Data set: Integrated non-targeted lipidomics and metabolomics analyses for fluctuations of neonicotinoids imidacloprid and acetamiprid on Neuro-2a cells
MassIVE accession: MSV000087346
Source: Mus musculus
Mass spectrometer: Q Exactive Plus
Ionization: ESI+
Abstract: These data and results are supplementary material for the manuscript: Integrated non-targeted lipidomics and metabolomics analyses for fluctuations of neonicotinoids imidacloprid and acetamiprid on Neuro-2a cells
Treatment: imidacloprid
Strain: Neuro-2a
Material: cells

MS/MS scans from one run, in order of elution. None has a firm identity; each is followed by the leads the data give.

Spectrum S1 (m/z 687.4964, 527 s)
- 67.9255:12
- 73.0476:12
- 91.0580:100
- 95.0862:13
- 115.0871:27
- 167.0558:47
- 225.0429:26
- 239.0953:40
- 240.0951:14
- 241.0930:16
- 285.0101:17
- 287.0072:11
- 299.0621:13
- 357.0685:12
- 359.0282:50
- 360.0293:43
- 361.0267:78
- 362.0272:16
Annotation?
Tentative composition C40H72KO6+. This ion alone may not settle the call.

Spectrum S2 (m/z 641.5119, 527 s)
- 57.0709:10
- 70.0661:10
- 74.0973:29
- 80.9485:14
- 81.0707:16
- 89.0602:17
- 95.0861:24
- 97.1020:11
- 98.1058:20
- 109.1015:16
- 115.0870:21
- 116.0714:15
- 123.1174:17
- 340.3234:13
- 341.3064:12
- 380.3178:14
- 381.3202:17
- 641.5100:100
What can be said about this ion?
Small ions: 116.0714 C5H10NO2+, 115.0870 C5H11N2O+, 109.1015 C8H13+, 97.1020 C7H13+, 95.0861 C7H11+, 89.0602 C4H9O2+, 81.0707 C6H9+, 74.0973 C4H12N+, 70.0661 C4H8N+, 57.0709 C4H9+. No formula scored well. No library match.

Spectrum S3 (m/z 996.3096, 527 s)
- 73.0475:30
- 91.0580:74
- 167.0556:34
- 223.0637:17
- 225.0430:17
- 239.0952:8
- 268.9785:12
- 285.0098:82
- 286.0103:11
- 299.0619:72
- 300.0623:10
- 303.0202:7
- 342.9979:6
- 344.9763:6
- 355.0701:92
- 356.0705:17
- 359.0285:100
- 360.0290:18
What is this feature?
Likely siloxane background ion.

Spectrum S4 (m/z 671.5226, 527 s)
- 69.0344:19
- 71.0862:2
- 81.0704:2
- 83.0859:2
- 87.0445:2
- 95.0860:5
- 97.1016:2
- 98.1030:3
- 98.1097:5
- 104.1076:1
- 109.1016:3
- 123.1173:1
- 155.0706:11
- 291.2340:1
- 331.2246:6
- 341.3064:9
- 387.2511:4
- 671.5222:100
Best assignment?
Tentative composition C40H72NaO6+. This scan alone may not settle the call.
Annotated peaks: 69.0344 C4H5O+; 71.0862 C5H11+; 81.0704 C6H9+; 83.0859 C6H11+; 87.0445 C4H7O2+; 95.0860 C7H11+; 97.1016 C7H13+; 109.1016 C8H13+; 155.0706 C8H11O3+; 291.2340 C19H31O2+; 331.2246 C19H32NaO3+; 341.3064 C21H41O3+; 387.2511 C22H36NaO4+; 671.5222 precursor

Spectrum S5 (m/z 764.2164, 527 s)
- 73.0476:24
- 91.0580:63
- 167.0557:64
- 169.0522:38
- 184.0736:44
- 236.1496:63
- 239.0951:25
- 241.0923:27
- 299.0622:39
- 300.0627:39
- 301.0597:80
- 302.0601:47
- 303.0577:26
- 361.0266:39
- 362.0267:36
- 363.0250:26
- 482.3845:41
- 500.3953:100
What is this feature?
No formula scored well. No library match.

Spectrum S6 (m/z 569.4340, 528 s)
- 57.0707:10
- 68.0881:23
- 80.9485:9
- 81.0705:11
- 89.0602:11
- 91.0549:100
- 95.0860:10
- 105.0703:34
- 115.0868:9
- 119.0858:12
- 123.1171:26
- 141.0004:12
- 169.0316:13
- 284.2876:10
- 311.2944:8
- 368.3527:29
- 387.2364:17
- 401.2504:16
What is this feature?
[M+K]+ of C35H62O3; probably Irganox 1076, CCCCCCCCCCCCCCCCCCOC(=O)CCc1cc(C(C)(C)C)c(O)c(C(C)(C)C)c1 or a near isomer. Likely class: Fatty Acyls. This ion alone may not settle the call.
Annotated peaks: 57.0707 C4H9+; 81.0705 C6H9+; 91.0549 C7H7+; 95.0860 C7H11+; 105.0703 C8H9+; 119.0858 C9H11+; 311.2944 C20H39O2+

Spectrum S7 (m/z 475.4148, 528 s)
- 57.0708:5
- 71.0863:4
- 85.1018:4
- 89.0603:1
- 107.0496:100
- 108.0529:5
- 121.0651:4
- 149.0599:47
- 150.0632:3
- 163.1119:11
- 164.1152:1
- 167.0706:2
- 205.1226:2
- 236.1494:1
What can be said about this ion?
[M+H]+ of C31H54O3; probably octadecyl 3-(3-tert-butyl-4-hydroxyphenyl)propanoate, CCCCCCCCCCCCCCCCCCOC(=O)CCc1ccc(O)c(C(C)(C)C)c1 or a near isomer.
Candidates for C31H54O3 [M+H]+, with the chance of each: octadecyl 3-(3-tert-butyl-4-hydroxyphenyl)propanoate, CCCCCCCCCCCCCCCCCCOC(=O)CCc1ccc(O)c(C(C)(C)C)c1 71%; tetradecyl 3-(3,5-ditert-butyl-4-hydroxyphenyl)propanoate, CCCCCCCCCCCCCCOC(=O)CCc1cc(C(C)(C)C)c(O)c(C(C)(C)C)c1 4%; not listed 25%
Annotated peaks: 57.0708 C4H9+; 71.0863 C5H11+; 107.0496 C7H7O+; 149.0599 C9H9O2+; 163.1119 C11H15O+

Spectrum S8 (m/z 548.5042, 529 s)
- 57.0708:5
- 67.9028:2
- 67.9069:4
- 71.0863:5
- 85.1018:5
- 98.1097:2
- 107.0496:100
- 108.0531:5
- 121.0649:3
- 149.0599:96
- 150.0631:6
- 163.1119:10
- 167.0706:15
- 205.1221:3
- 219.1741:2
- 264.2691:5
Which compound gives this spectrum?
[M+NH4]+ of C35H62O3; probably Irganox 1076, CCCCCCCCCCCCCCCCCCOC(=O)CCc1cc(C(C)(C)C)c(O)c(C(C)(C)C)c1 or a near isomer.
Candidates for C35H62O3 [M+NH4]+, with the chance of each: Irganox 1076, CCCCCCCCCCCCCCCCCCOC(=O)CCc1cc(C(C)(C)C)c(O)c(C(C)(C)C)c1 82%; not listed 18%
Annotated peaks: 57.0708 C4H9+; 71.0863 C5H11+; 85.1018 C6H13+; 107.0496 C7H7O+; 149.0599 C9H9O2+; 163.1119 C11H15O+; 167.0706 C9H11O3+; 264.2691 C18H34N+
